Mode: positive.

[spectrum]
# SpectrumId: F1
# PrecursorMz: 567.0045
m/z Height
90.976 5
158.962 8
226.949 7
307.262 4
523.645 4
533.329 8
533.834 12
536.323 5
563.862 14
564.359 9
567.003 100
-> Likely inorganic or metal-containing ion. Elutes at 7.5 min.

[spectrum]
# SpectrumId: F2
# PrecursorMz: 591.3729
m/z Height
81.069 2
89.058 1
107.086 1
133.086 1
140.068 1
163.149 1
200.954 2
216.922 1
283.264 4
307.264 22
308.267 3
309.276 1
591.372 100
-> Small ions: 107.086 C8H11+, 81.069 C6H9+. Elutes at 8.0 min.

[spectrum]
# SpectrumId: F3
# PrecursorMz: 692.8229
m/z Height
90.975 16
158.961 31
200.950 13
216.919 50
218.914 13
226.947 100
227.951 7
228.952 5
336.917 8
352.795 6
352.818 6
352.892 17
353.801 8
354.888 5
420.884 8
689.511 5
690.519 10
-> Likely inorganic or metal-containing ion. Elutes at 9.7 min.

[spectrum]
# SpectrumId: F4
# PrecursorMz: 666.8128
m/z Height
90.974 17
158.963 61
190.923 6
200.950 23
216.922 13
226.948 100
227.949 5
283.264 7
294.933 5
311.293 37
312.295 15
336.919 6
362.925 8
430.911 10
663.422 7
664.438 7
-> Likely inorganic or metal-containing ion. Elutes at 11.6 min.

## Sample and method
Source given for the study: Marine Sediment
MS platform: impact
Study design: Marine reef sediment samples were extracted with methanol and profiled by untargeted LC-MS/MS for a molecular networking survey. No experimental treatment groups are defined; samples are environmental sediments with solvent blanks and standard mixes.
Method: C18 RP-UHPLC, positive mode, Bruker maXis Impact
Extract: 50% methanol
Material: marine reef sediment
Dataset: SEED Sediment Samples Dec 2018
